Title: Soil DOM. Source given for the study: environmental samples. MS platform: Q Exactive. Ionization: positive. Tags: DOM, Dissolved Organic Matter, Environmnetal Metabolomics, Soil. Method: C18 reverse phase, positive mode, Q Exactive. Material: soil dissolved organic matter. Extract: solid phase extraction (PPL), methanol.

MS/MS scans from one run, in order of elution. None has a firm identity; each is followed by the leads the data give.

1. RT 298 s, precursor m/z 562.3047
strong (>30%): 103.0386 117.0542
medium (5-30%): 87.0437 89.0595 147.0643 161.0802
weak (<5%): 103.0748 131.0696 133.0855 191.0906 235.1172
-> Low-mass fragments fit 161.0802 C7H13O4+, 117.0542 C5H9O3+, 103.0386 C4H7O3+, 89.0595 C4H9O2+, 87.0437 C4H7O2+.

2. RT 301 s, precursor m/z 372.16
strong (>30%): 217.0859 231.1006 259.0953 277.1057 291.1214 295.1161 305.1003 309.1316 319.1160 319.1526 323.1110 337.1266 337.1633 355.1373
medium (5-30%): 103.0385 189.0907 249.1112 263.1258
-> Low-mass fragments fit 103.0385 C4H7O3+.

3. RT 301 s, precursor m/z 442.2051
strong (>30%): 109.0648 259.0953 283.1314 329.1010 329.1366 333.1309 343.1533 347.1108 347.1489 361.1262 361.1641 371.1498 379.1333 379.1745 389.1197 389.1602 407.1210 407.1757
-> Low-mass fragments fit 109.0648 C7H9O+.

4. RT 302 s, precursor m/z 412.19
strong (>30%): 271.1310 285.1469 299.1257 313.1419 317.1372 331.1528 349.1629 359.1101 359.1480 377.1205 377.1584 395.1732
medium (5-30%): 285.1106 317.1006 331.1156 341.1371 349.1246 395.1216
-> No annotation.

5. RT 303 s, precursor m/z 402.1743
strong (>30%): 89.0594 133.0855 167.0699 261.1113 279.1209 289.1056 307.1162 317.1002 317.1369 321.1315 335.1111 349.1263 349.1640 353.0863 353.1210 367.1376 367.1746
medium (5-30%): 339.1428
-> Reads as metal adduct ion. Estimated probability 0.70.

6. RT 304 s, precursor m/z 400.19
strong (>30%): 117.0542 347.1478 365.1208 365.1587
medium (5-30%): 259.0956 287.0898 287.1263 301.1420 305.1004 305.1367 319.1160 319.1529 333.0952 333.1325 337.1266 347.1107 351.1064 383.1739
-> Reads as metal adduct ion. Estimated probability 0.68.

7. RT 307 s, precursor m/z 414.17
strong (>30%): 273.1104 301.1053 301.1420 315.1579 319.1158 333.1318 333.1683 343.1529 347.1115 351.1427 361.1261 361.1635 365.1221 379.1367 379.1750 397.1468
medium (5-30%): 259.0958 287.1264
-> Reads as metal adduct ion. Estimated probability 0.70.

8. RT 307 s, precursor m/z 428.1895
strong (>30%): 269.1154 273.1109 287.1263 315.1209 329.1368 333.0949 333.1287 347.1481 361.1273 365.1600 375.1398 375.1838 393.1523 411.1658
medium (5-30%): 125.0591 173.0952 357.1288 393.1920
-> Low-mass fragments fit 125.0591 C7H9O2+.

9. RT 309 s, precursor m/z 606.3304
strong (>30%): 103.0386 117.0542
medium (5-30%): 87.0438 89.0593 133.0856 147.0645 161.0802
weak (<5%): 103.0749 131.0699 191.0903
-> Low-mass fragments fit 161.0802 C7H13O4+, 147.0645 C6H11O4+, 133.0856 C6H13O3+, 117.0542 C5H9O3+, 103.0386 C4H7O3+, 89.0593 C4H9O2+, 87.0438 C4H7O2+.

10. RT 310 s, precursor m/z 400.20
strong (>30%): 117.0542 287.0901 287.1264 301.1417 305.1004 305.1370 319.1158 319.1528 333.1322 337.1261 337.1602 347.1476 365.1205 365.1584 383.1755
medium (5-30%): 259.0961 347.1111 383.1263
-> Low-mass fragments fit 117.0542 C5H9O3+.

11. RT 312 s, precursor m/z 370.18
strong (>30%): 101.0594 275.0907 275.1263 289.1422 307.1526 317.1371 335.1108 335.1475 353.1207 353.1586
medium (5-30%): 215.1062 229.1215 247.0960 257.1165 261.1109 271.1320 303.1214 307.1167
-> Likely calcium adduct ion: CaC13H34N2O5S+. Estimated probability 0.68.

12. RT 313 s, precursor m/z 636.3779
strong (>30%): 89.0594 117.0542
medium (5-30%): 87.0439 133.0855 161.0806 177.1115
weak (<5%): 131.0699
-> Low-mass fragments fit 161.0806 C7H13O4+, 133.0855 C6H13O3+, 117.0542 C5H9O3+, 89.0594 C4H9O2+, 87.0439 C4H7O2+. Possible markers: 133.0855 (polyethylene glycol unit), 89.0594 (polyethylene glycol unit).

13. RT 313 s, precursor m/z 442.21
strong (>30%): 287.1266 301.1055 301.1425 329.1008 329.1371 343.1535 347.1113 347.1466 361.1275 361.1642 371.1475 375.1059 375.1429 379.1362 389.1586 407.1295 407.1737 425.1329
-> Not annotated.

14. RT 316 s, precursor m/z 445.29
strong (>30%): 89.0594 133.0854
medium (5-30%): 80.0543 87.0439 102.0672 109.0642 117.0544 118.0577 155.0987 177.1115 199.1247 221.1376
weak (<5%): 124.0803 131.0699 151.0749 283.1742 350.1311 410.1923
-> Low-mass fragments fit 133.0854 C6H13O3+, 117.0544 C5H9O3+, 109.0642 C7H9O+, 89.0594 C4H9O2+, 87.0439 C4H7O2+. Possible markers: 133.0854 (polyethylene glycol unit), 89.0594 (polyethylene glycol unit).

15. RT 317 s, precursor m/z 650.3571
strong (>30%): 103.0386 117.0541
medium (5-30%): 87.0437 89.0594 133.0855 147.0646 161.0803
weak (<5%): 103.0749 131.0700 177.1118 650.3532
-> Low-mass fragments fit 161.0803 C7H13O4+, 147.0646 C6H11O4+, 133.0855 C6H13O3+, 117.0541 C5H9O3+, 103.0386 C4H7O3+, 89.0594 C4H9O2+, 87.0437 C4H7O2+.

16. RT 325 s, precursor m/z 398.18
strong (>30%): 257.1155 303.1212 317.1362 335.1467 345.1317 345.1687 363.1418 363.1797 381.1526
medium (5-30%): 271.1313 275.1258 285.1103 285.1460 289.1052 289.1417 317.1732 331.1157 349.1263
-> No confident match or formula.

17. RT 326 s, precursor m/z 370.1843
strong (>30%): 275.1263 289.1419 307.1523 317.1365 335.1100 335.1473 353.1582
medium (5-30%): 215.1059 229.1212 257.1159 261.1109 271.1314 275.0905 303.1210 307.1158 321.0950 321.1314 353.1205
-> Unknown.

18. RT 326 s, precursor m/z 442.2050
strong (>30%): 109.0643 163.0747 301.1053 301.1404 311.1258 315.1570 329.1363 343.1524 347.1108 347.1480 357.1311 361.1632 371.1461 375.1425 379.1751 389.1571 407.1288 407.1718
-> Low-mass fragments fit 109.0643 C7H9O+.

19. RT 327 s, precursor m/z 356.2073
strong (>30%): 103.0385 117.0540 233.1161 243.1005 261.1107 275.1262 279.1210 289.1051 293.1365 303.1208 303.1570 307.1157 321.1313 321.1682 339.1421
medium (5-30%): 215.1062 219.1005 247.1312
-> Low-mass fragments fit 117.0540 C5H9O3+, 103.0385 C4H7O3+.

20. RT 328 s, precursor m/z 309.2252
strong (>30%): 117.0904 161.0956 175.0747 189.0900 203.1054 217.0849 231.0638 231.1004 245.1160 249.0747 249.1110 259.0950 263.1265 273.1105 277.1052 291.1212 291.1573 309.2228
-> Low-mass fragments fit 117.0904 C6H13O2+.

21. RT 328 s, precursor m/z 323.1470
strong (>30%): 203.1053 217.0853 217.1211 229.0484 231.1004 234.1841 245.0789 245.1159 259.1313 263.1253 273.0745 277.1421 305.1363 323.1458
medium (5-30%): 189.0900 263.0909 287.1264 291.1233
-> No confident match or formula.

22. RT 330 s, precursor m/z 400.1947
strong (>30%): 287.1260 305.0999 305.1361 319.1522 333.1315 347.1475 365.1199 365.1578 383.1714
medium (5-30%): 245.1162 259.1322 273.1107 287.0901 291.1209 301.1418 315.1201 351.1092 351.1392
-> No annotation.

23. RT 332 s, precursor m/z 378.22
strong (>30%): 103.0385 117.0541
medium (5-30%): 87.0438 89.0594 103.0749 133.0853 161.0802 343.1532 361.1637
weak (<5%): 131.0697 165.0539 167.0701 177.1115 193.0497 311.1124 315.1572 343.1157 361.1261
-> Low-mass fragments fit 161.0802 C7H13O4+, 133.0853 C6H13O3+, 117.0541 C5H9O3+, 103.0749 C5H11O2+, 103.0385 C4H7O3+, 89.0594 C4H9O2+, 87.0438 C4H7O2+. Possible markers: 89.0594 (polyethylene glycol unit).

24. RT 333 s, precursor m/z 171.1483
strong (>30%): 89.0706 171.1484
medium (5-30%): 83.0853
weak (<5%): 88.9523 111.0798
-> Low-mass fragments fit 89.0706 C3H9N2O+, 83.0853 C6H11+.

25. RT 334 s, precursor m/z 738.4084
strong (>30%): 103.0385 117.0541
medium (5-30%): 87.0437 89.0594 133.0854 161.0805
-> Low-mass fragments fit 161.0805 C7H13O4+, 133.0854 C6H13O3+, 117.0541 C5H9O3+, 103.0385 C4H7O3+, 89.0594 C4H9O2+, 87.0437 C4H7O2+.
